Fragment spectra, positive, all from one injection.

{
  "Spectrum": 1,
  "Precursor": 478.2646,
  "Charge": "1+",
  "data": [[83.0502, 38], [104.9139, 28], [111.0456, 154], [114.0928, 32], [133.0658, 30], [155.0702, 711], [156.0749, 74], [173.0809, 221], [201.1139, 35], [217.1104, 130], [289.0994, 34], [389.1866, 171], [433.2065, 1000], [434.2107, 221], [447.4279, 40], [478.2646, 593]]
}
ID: Best ion formula, uncertain: C22H40NO10+. Another ion of the same compound would help confirm this. Retention 197 s.
Peak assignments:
  111.0456 C6H7O2+
  155.0702 C8H11O3+
  173.0809 C8H13O4+
  217.1104 C13H15NO2+•
  433.2065 C20H33O10+ (loss of C2H7N)
  478.2646 C22H40NO10+ precursor

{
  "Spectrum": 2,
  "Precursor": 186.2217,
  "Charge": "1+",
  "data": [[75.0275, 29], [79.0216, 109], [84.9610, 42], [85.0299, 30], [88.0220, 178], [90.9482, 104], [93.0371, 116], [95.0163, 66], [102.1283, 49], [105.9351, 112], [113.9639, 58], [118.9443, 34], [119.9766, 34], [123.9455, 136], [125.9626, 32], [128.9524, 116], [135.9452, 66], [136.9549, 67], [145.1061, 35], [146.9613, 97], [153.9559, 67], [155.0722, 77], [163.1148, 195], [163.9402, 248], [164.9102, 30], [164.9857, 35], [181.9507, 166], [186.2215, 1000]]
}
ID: Best ion formula, uncertain: C12H28N+. May be an in-source fragment. Much of the strong signal is not assigned to this ion. Retention 197 s.

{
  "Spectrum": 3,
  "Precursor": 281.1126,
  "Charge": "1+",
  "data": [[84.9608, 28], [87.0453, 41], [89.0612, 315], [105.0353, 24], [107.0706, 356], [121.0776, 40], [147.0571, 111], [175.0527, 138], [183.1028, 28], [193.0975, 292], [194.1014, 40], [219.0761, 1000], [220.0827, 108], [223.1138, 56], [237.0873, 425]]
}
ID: Formula candidates: C13H17N2O5+ 0.20. Fragments with one fitting formula: 107.0706 C4H11O3+, 89.0612 C4H9O2+. Often a marker: 89.0612 (polyethylene glycol unit); isomers are possible. Retention 198 s.

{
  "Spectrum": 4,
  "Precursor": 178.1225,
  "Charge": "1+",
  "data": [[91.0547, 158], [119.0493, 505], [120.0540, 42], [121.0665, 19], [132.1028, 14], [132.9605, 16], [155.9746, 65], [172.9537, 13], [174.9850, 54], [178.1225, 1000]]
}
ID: The ion is C11H16NO+. This scan alone may not settle the call. Retention 199 s.
Peak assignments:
  91.0547 C7H7+ (loss of C4H9NO)
  119.0493 C8H7O+ (loss of C3H9N)
  178.1225 C11H16NO+ precursor

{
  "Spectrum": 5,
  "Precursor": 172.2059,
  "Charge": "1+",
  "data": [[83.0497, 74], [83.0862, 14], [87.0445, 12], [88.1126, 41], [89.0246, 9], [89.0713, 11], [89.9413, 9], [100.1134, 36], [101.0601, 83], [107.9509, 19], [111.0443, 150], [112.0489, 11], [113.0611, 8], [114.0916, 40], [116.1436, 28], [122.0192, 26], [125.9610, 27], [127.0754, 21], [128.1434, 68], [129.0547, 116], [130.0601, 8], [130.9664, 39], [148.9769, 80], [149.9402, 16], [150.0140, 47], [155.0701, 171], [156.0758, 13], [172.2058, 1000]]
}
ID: Best ion formula, uncertain: C11H26N+. The call may need more than this one scan. Retention 200 s.

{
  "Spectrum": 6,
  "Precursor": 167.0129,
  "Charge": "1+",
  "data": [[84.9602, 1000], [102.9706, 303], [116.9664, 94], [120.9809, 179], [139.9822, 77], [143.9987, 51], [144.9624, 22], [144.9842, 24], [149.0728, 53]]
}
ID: Reads as inorganic or metal-containing ion. Retention 201 s.

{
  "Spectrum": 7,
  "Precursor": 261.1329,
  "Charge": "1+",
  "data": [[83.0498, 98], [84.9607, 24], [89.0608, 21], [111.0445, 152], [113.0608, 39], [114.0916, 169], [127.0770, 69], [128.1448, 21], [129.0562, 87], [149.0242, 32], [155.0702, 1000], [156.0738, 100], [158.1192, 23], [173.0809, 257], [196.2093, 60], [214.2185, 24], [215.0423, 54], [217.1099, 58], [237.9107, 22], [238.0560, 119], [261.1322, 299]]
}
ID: Likely magnesium adduct ion: MgC12H19N3O2+. Retention 202 s.

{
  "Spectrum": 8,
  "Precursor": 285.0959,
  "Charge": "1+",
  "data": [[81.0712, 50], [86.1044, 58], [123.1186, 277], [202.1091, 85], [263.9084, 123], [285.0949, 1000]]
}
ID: Best ion formula, uncertain: C11H18NaO7+. Another ion of the same compound would help confirm this. Retention 202 s.
Peak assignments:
  81.0712 C6H9+
  123.1186 C9H15+
  285.0949 C11H18NaO7+ precursor

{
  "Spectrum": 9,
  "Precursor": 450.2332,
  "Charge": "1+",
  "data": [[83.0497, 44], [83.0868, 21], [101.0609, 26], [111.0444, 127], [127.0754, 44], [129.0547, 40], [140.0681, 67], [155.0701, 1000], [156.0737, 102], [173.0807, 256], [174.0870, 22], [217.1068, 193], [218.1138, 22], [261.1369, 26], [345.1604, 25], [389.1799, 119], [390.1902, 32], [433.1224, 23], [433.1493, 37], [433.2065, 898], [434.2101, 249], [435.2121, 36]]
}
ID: [M+NH4]+ of C20H32O10, probably 1,4,7,14,17,20-hexaoxacyclohexacosane-8,13,21,26-tetrone, O=C1CCCCC(=O)OCCOCCOC(=O)CCCCC(=O)OCCOCCO1. Class: Carboxylic acids and derivatives. Retention 202 s.
Peak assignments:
  83.0497 C5H7O+
  111.0444 C6H7O2+
  127.0754 C7H11O2+
  129.0547 C6H9O3+
  155.0701 C8H11O3+
  173.0807 C8H13O4+
  217.1068 C10H17O5+
  389.1799 C18H29O9+ (loss of C2H7NO)
  433.2065 C20H33O10+ (loss of NH3)
Chance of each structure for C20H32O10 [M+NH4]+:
  0.74 1,4,7,14,17,20-hexaoxacyclohexacosane-8,13,21,26-tetrone, O=C1CCCCC(=O)OCCOCCOC(=O)CCCCC(=O)OCCOCCO1
  0.26 not listed

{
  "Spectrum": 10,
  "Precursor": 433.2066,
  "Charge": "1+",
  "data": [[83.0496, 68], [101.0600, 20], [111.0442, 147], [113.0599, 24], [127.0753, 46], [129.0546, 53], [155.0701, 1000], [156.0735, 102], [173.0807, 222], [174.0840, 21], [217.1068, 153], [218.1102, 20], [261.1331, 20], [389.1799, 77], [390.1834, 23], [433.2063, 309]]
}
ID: [M+H]+ of C20H32O10; best candidate, uncertain: 1,4,7,14,17,20-hexaoxacyclohexacosane-8,13,21,26-tetrone, O=C1CCCCC(=O)OCCOCCOC(=O)CCCCC(=O)OCCOCCO1. Class: Carboxylic acids and derivatives. Retention 203 s.
Peak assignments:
  83.0496 C5H7O+
  111.0442 C6H7O2+
  127.0753 C7H11O2+
  129.0546 C6H9O3+
  155.0701 C8H11O3+
  173.0807 C8H13O4+
  217.1068 C10H17O5+
  389.1799 C18H29O9+ (loss of C2H4O)
  433.2063 C20H33O10+ precursor
Chance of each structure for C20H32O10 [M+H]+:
  0.67 1,4,7,14,17,20-hexaoxacyclohexacosane-8,13,21,26-tetrone, O=C1CCCCC(=O)OCCOCCOC(=O)CCCCC(=O)OCCOCCO1
  0.33 not listed

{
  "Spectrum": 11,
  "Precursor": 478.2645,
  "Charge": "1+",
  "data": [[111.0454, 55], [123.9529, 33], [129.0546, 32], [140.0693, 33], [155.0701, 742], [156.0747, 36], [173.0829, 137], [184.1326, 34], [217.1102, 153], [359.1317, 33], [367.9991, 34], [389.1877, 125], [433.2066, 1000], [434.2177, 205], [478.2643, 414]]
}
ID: Best ion formula, uncertain: C22H40NO10+. Another ion of the same compound would help confirm this. Retention 203 s.
Peak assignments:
  111.0454 C6H7O2+
  155.0701 C8H11O3+
  173.0829 C8H13O4+
  217.1102 C13H15NO2+•
  433.2066 C20H33O10+ (loss of C2H7N)
  434.2177 C20H34O10+•
  478.2643 C22H40NO10+ precursor

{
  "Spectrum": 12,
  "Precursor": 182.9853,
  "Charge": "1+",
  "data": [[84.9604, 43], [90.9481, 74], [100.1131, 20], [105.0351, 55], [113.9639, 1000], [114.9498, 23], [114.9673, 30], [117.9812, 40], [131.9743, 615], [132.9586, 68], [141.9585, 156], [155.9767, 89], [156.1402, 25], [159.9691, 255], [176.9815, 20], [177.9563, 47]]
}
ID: Reads as inorganic or metal-containing ion. Retention 205 s.

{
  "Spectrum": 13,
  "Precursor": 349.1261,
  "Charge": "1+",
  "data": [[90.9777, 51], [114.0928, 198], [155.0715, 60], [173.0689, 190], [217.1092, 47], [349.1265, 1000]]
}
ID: Formula candidates: C13H21N2O9+ 0.08. Fragments with one fitting formula: 114.0928 C6H12NO+. Retention 206 s.

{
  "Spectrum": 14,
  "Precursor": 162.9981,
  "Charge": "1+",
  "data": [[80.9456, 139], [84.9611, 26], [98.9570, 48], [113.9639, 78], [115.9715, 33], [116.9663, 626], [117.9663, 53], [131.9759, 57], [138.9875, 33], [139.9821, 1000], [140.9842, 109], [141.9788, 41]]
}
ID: Reads as inorganic or metal-containing ion. Retention 206 s.

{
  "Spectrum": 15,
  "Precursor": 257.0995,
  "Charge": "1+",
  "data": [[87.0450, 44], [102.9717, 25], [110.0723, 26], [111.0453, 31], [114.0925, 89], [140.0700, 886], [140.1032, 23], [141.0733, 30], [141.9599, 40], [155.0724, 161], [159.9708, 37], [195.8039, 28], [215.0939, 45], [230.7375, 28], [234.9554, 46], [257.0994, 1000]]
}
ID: The ion is C10H18NaO6+. Another ion of the same compound would help confirm this. Much of the strong signal is not assigned to this ion. Retention 207 s.

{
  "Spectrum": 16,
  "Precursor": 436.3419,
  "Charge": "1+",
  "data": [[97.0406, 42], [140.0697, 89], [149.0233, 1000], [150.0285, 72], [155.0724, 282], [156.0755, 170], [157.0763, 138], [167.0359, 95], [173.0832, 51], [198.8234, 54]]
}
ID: Ion C26H46NO4+, likely [M+NH4]+ of C26H42O4; structure open. Class: Benzene and substituted derivatives. This scan alone may not settle the call. Retention 207 s.
Peak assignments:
  149.0233 C8H5O3+
  167.0359 C8H7O4+
Chance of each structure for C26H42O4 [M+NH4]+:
  0.07 Dinonyl phthalate, CCCCCCCCCOC(=O)c1ccccc1C(=O)OCCCCCCCCC
  0.03 dinonan-2-yl benzene-1,3-dicarboxylate, CCCCCCCC(C)OC(=O)c1cccc(C(=O)OC(C)CCCCCCC)c1
  0.90 not listed

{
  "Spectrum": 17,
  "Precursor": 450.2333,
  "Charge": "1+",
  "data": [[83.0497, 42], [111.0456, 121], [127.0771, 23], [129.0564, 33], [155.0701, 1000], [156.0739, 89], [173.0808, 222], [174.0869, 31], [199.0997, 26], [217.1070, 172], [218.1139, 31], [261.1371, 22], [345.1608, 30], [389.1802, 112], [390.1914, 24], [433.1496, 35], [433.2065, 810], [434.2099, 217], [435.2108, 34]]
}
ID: [M+NH4]+ of C20H32O10, probably 1,4,7,14,17,20-hexaoxacyclohexacosane-8,13,21,26-tetrone, O=C1CCCCC(=O)OCCOCCOC(=O)CCCCC(=O)OCCOCCO1. Class: Carboxylic acids and derivatives. Retention 208 s.
Peak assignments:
  83.0497 C5H7O+
  111.0456 C6H7O2+
  155.0701 C8H11O3+
  173.0808 C8H13O4+
  217.1070 C10H17O5+
  389.1802 C18H29O9+ (loss of C2H7NO)
  433.2065 C20H33O10+ (loss of NH3)
Chance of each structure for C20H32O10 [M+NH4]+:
  0.74 1,4,7,14,17,20-hexaoxacyclohexacosane-8,13,21,26-tetrone, O=C1CCCCC(=O)OCCOCCOC(=O)CCCCC(=O)OCCOCCO1
  0.26 not listed

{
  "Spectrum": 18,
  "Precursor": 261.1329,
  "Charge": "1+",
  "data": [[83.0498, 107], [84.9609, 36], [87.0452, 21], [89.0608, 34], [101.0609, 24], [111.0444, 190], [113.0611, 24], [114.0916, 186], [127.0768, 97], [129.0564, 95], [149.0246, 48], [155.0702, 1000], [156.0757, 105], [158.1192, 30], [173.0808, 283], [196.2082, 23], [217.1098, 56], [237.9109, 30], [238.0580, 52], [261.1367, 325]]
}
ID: Likely magnesium adduct ion: MgC12H19N3O2+. Retention 208 s.

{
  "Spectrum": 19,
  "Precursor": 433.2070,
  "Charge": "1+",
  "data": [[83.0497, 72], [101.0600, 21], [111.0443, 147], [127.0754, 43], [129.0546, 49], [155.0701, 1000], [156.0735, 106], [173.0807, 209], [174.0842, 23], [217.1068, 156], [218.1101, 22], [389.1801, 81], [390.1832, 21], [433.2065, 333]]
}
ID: [M+H]+ of C20H32O10; best candidate, uncertain: 1,4,7,14,17,20-hexaoxacyclohexacosane-8,13,21,26-tetrone, O=C1CCCCC(=O)OCCOCCOC(=O)CCCCC(=O)OCCOCCO1. Class: Carboxylic acids and derivatives. Retention 208 s.
Peak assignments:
  83.0497 C5H7O+
  111.0443 C6H7O2+
  127.0754 C7H11O2+
  129.0546 C6H9O3+
  155.0701 C8H11O3+
  173.0807 C8H13O4+
  217.1068 C10H17O5+
  389.1801 C18H29O9+ (loss of C2H4O)
  433.2065 C20H33O10+ precursor
Chance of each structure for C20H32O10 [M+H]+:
  0.67 1,4,7,14,17,20-hexaoxacyclohexacosane-8,13,21,26-tetrone, O=C1CCCCC(=O)OCCOCCOC(=O)CCCCC(=O)OCCOCCO1
  0.33 not listed

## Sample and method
Source: Homo sapiens
Mass spectrometer: Q Exactive
Preparation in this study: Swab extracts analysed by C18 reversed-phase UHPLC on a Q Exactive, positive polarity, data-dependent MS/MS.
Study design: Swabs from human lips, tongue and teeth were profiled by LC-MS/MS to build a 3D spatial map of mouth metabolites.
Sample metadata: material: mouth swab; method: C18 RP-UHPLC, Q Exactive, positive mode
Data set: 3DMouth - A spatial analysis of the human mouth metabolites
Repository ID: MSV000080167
